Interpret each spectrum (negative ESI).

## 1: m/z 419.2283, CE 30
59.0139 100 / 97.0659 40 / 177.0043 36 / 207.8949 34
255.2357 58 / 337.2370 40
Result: Best ion formula, uncertain: C20H35O9-. A better scan would help confirm this. The spectrum may be mixed. RT = 263 s.
Peaks:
  177.0043: C5H5O7-
  97.0659: C6H9O-
  59.0139: C2H3O2-

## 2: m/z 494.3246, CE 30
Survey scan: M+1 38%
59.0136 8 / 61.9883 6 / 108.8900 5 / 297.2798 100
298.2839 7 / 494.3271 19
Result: Tentatively the lipid LPE 19:0 (C24H50NO7P, [M-H]-). RT = 265 s.
Peaks:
  494.3271: C24H49NO7P- (precursor)
  297.2798: C19H37O2-
  59.0136: C2H3O2-

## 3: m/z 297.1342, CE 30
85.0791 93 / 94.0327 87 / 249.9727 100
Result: Best ion formula, uncertain: C15H21O6-. A better scan would help confirm this. The spectrum may be mixed. RT = 264 s

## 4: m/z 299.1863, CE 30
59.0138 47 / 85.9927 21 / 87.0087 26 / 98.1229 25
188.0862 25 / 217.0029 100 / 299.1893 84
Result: Unknown. The spectrum may be mixed. RT = 263 s

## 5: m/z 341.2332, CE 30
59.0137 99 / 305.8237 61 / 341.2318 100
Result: Best ion formula, uncertain: C19H33O5-. A better scan would help confirm this. The spectrum may be mixed. RT = 263 s.
Peaks:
  341.2318: C19H33O5- (precursor)
  59.0137: C2H3O2-

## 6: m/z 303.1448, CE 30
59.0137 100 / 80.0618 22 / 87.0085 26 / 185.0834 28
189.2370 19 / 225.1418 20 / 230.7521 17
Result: Ion formula C14H23O7-; adduct and structure open. A better scan would help confirm this. The spectrum may be mixed. RT = 263 s.
Peaks:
  87.0085: C3H3O3-
  59.0137: C2H3O2-

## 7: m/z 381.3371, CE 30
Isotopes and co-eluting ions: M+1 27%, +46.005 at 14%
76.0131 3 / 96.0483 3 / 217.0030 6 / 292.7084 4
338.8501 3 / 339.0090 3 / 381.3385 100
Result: Best ion formula, uncertain: C24H45O3-. RT = 262 s

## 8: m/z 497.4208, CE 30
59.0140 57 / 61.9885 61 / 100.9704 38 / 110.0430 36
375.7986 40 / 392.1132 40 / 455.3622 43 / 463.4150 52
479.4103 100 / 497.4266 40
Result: Ion formula C30H57O5-; adduct and structure open. A better scan would help confirm this. Some main peaks are unassigned, so the spectrum may be mixed. The spectrum may be mixed. RT = 262 s

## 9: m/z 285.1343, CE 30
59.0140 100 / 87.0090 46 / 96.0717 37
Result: Best ion formula, uncertain: C14H21O6-. The spectrum may be mixed. RT = 263 s.
Peaks:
  87.0090: C3H3O3-
  59.0140: C2H3O2-

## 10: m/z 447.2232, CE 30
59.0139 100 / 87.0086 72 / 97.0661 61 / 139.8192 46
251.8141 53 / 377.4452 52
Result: Best ion formula, uncertain: C21H35O10-. The spectrum may be mixed. RT = 263 s.
Peaks:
  97.0661: C6H9O-
  87.0086: C3H3O3-
  59.0139: C2H3O2-

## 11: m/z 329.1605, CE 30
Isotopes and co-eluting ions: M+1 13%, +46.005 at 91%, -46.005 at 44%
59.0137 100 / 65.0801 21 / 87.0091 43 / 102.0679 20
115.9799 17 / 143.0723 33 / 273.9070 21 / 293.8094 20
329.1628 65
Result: No annotation. RT = 264 s

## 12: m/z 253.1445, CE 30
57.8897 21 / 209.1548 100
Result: Ion C14H21O4-, likely [M-H]- of C14H22O4; structure open. A better scan would help confirm this. The spectrum may be mixed. RT = 263 s.
Peaks:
  209.1548: C13H21O2-
Candidates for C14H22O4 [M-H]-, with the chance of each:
  C=C1C(=O)OC(CCCCCCCC)C1C(=O)O: 0.23
  4-methyl-2-octyl-5-oxo-2H-furan-3-carboxylic acid, CCCCCCCCC1OC(=O)C(C)=C1C(=O)O: 0.05
  something else: 0.72

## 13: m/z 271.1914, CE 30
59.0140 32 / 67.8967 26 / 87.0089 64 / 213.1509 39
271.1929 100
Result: Best ion formula, uncertain: C15H27O4-. The spectrum may be mixed. RT = 262 s.
Peaks:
  271.1929: C15H27O4- (precursor)
  87.0089: C3H3O3-
  59.0140: C2H3O2-

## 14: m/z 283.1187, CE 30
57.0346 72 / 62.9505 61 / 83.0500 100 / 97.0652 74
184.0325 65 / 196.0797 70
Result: Best ion formula, uncertain: C14H19O6-. The spectrum may be mixed. RT = 263 s.
Peaks:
  97.0652: C6H9O-
  83.0500: C5H7O-
  57.0346: C3H5O-

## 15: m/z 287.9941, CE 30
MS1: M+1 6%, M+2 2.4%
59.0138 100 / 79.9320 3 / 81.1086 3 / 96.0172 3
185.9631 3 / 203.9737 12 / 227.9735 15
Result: Losses from the precursor: C2H4O2 to 227.9735. Candidate ion formulas, none certain: C8H8N3O5P2-, score 0.62; C6H11NO8PS-, score 0.31. If right, neutral C8H9N3O5P2, [M-H]-. Assuming C8H8N3O5P2-: assigned ions: 227.9735 C6H4N3O3P2-, 203.9737 C4H4N3O3P2-, 59.0138 C2H3O2-. RT = 265 s

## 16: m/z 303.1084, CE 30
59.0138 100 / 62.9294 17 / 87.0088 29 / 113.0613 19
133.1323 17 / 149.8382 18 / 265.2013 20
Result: Best ion formula, uncertain: C13H19O8-. The spectrum may be mixed. RT = 264 s.
Peaks:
  113.0613: C6H9O2-
  87.0088: C3H3O3-
  59.0138: C2H3O2-

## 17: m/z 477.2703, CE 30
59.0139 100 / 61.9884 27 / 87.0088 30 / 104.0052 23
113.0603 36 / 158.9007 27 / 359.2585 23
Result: Best ion formula, uncertain: C23H41O10-. This ion alone may not settle the call. The spectrum may be mixed. RT = 263 s.
Peaks:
  113.0603: C6H9O2-
  87.0088: C3H3O3-
  59.0139: C2H3O2-

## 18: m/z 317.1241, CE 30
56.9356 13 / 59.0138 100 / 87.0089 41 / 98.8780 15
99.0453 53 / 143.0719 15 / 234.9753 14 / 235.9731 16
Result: Ion formula C14H21O8-; adduct and structure open. A better scan would help confirm this. The spectrum may be mixed. RT = 263 s.
Peaks:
  143.0719: C7H11O3-
  99.0453: C5H7O2-
  87.0089: C3H3O3-
  59.0138: C2H3O2-

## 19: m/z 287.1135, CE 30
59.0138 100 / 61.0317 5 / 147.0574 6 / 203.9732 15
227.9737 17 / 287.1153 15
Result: Best ion formula, uncertain: C13H19O7-. The spectrum may be mixed. RT = 264 s.
Peaks:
  287.1153: C13H19O7- (precursor)
  59.0138: C2H3O2-

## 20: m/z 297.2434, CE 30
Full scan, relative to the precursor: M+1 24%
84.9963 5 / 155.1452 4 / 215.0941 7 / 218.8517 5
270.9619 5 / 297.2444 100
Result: Best ion formula, uncertain: C18H33O3-. A better scan would help confirm this. RT = 262 s

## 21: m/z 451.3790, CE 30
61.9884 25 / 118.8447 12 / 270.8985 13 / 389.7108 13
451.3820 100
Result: Best ion formula, uncertain: C28H51O4-. The spectrum may be mixed. RT = 263 s

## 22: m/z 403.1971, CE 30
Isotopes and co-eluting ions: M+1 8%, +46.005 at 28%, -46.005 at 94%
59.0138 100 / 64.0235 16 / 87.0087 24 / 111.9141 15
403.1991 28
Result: Best ion formula, uncertain: C19H31O9-. RT = 263 s.
Peaks:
  403.1991: C19H31O9- (precursor)
  87.0087: C3H3O3-
  59.0138: C2H3O2-

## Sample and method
Source: Caenorhabditis elegans
Instrument: Thermo Orbitrap ID-X Tribrid
Study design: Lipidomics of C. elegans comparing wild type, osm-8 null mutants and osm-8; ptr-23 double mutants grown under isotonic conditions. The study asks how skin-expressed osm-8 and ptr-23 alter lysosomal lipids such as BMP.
Sample: method: negative mode lipidomics, C18; genotype: osm-8(dr170) mutant; time: day 1 adult; material: whole worms (day 1 adults); medium: NGM plates with OP50, 51 mM NaCl
Dataset: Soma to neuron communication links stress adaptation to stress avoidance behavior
